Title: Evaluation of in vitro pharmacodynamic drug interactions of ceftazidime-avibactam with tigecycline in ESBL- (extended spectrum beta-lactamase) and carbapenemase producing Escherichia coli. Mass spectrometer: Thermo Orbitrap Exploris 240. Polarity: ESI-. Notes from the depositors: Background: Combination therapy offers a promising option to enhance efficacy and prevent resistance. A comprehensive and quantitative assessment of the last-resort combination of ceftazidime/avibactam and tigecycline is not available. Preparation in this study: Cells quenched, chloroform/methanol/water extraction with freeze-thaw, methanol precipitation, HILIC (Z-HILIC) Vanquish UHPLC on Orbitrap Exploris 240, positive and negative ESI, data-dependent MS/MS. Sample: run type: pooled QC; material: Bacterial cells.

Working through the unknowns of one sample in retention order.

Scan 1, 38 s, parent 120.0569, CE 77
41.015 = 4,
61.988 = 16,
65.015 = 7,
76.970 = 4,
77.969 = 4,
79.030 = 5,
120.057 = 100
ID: Composition C6H6N3-; not identified further.

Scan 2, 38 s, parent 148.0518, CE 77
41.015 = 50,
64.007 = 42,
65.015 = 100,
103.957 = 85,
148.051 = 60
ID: Likely formula C7H7N3O ([M-H]-, ion C7H6N3O-).
Ranked candidates for C7H7N3O [M-H]-: 5-amino-2-cyclopropyl-1,3-oxazole-4-carbonitrile, N#Cc1nc(C2CC2)oc1N: 8%; 7-methyl-8H-imidazo[1,2-a]pyrimidin-5-one, Cc1cc(=O)n2ccnc2[nH]1: 4%; other: 88%
Peak formulas, by exact mass: m/z 64.007 C3N2-•; m/z 65.015 C3HN2- loss of C4H5NO; m/z 148.051 precursor

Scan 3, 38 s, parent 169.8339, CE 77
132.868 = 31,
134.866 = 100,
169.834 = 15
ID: Reads as inorganic or metal-containing ion. This scan alone may not settle the call.

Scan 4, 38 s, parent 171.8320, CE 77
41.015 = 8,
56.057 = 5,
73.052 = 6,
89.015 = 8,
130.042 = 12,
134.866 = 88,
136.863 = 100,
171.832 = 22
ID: Reads as inorganic or metal-containing ion. This scan alone may not settle the call.

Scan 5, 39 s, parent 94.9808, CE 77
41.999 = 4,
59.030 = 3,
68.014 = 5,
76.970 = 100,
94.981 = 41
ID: Composition CH3O3S-; not identified further. This scan alone may not settle the call.
Ranked candidates for CH4O3S [M-H]-: Methanesulfonic acid, CS(=O)(=O)O: 26%; C=S(=O)(O)O: 3%; other: 71%
Peak formulas, by exact mass: m/z 76.970 CHO2S- loss of H2O; m/z 94.981 precursor

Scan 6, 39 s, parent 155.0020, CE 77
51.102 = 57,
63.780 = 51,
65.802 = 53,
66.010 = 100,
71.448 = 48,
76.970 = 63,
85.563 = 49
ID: Composition C3H7O5S-; not identified further. This scan alone may not settle the call.

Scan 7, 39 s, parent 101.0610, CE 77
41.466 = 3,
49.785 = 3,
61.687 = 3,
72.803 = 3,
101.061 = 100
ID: Composition C5H9O2-; not identified further. This scan alone may not settle the call.

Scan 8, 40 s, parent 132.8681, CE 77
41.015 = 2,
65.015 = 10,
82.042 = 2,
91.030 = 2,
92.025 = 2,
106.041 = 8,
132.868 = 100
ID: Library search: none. No confident formula.
